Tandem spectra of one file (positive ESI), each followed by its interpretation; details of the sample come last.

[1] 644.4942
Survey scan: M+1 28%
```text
89.0597 -> 87 [C4H9O2+]
133.0860 -> 100 [C6H13O3+]
252.7544 -> 13
284.9428 -> 14
363.3524 -> 15
```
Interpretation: Tentatively CCCCCCCCCCCCOCCOCCOCCOCCOCCOCCOCCOCCOCCOCCO or a related isomer (C32H66O11, [M+NH4]+). Observed at 21.6 min. CE 30.
Structure candidates for C32H66O11 [M+NH4]+, most likely first: CCCCCCCCCCCCOCCOCCOCCOCCOCCOCCOCCOCCOCCOCCO, p=52%; CCCCCCOCCOCCOCCOCCOCCOCCOCCOCCOCCOCCOCCCCCC, p=8%; CCCCCCCOCCOCCOCCOCCOCCOCCOCCOCCOCCOCCOCCCCC, p=7%; none of these, p=33%

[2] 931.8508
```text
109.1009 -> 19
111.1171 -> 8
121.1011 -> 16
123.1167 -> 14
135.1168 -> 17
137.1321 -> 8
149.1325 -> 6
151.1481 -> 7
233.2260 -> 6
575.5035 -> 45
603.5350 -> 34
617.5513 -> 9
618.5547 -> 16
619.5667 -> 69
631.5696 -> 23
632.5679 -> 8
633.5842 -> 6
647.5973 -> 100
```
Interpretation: Ion formula probably C59H112NO6+. The spectrum may be mixed. Observed at 21.6 min. CE 30.

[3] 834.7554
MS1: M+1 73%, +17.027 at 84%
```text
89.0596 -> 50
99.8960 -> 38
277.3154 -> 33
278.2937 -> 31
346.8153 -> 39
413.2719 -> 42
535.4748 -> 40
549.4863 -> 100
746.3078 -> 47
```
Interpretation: Composition C52H100NO6+; not identified further. This scan alone may not settle the call. Observed at 21.6 min. CE 30.

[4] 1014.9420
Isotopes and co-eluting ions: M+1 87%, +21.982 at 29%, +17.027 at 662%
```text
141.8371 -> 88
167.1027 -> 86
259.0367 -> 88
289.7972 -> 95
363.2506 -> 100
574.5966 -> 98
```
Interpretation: Ion formula probably C65H124NO6+. Observed at 21.6 min. CE 30.

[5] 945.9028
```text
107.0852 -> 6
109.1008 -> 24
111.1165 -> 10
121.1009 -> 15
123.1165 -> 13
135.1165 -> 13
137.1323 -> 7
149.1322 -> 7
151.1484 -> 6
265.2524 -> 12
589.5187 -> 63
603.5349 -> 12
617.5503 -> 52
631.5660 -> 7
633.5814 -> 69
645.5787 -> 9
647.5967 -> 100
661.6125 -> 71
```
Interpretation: Ion formula probably C61H118NO5+. The spectrum may be mixed. Observed at 21.6 min. CE 30.

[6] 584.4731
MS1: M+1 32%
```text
89.0596 -> 95 [C4H9O2+]
101.0743 -> 10
133.0859 -> 100 [C6H13O3+]
177.1127 -> 27 [C8H17O4+]
371.2283 -> 22
```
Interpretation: Tentatively CCCCCCCCCCCCCCOCCOCCOCCOCCOCCOCCOCCOCCO or a related isomer (C30H62O9, [M+NH4]+). Observed at 21.6 min. CE 30.
Structure candidates for C30H62O9 [M+NH4]+, most likely first: CCCCCCCCCCCCCCOCCOCCOCCOCCOCCOCCOCCOCCO, p=60%; none of these, p=40%

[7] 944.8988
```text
109.1011 -> 16 [C8H13+]
114.9565 -> 11
153.0861 -> 10
617.5471 -> 13
631.5650 -> 100 [C41H75O4+]
645.5753 -> 13
659.5891 -> 11
```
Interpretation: Ion C61H118NO5+, likely [M+NH4]+ of C61H114O5; structure open. The spectrum may be mixed. Observed at 21.6 min. CE 30.

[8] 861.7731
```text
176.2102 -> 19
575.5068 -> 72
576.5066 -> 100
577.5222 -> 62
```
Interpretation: Ion formula probably C54H102NO6+. What was isolated is the M+1 isotope of that ion. Observed at 21.6 min. CE 30.

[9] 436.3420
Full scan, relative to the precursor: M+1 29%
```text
57.0699 -> 15 [C4H9+]
71.0856 -> 15 [C5H11+]
91.0661 -> 11
127.1188 -> 11
149.0234 -> 100 [C8H5O3+]
167.0339 -> 23 [C8H7O4+]
```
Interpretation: Ion C26H46NO4+, likely [M+NH4]+ of C26H42O4; structure open. Class: Benzene and substituted derivatives. Observed at 21.6 min. CE 30.
Structure candidates for C26H42O4 [M+NH4]+, most likely first: Dinonyl phthalate, CCCCCCCCCOC(=O)c1ccccc1C(=O)OCCCCCCCCC, p=11%; Octyl decyl phthalate, CCCCCCCCCCOC(=O)c1ccccc1C(=O)OCCCCCCCC, p=5%; 1-O-heptyl 2-O-undecyl benzene-1,2-dicarboxylate, CCCCCCCCCCCOC(=O)c1ccccc1C(=O)OCCCCCCC, p=4%; bis(2-ethylheptyl) benzene-1,2-dicarboxylate, CCCCCC(CC)COC(=O)c1ccccc1C(=O)OCC(CC)CCCCC, p=3%; none of these, p=77%

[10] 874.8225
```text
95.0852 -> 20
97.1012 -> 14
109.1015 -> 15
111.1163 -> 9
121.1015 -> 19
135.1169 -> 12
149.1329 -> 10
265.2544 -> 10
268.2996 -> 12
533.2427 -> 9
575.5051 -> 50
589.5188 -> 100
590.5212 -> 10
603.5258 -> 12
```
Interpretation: By mass alone: 135.1169 C10H15+, 111.1163 C8H15+, 97.1012 C7H13+, 95.0852 C7H11+. Formula: undetermined. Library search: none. The spectrum may be mixed. Observed at 21.6 min. CE 30.

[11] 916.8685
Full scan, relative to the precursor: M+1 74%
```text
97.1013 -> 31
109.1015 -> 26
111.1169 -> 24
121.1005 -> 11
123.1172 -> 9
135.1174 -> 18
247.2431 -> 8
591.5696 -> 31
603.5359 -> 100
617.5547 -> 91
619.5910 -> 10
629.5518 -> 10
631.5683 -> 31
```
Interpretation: Ion formula probably C59H114NO5+. Observed at 21.6 min. CE 30.

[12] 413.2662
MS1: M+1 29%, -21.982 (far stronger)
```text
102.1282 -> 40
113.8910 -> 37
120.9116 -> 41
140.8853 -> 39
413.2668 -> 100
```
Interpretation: Ion formula probably C24H38NaO4+. This scan alone may not settle the call. Much of the strong signal is not assigned to this ion. Observed at 21.6 min. CE 30.

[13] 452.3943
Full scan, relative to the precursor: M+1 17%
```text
89.0595 -> 100
133.0863 -> 90
222.1074 -> 32
239.1492 -> 90 [C10H23O6+]
```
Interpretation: Ion C24H54NO6+, likely [M+NH4]+ of C24H50O6; structure open. Observed at 21.6 min. CE 30.
Structure candidates for C24H50O6 [M+NH4]+, most likely first: CCCCCCCCCCCCCCOCCOCCOCCOCCOCCO, p=26%; none of these, p=74%

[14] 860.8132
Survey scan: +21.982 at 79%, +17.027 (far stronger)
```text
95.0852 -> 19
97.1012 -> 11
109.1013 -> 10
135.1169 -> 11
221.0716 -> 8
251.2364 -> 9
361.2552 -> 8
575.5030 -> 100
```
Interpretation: Ion formula probably C56H107O5+. Observed at 21.6 min. CE 30.

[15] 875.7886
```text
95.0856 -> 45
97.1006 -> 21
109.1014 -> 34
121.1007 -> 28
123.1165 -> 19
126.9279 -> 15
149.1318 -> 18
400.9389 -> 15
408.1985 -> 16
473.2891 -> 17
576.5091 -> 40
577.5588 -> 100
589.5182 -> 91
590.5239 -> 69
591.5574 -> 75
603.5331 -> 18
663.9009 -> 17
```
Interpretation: Composition C55H104NO6+; not identified further. Class: Glycerolipids. What was isolated is the M+1 isotope of that ion. The spectrum may be mixed. Observed at 21.6 min. CE 30.

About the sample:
Sample origin: Caenorhabditis elegans
Acquired on: Thermo Orbitrap ID-X Tribrid
Study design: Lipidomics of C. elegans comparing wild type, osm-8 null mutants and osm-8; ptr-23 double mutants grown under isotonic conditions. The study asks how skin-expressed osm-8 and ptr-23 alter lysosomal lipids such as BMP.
Method: positive mode lipidomics, C18
Time: day 1 adult
Medium: NGM plates with OP50, 51 mM NaCl
Material: whole worms (day 1 adults)
Genotype: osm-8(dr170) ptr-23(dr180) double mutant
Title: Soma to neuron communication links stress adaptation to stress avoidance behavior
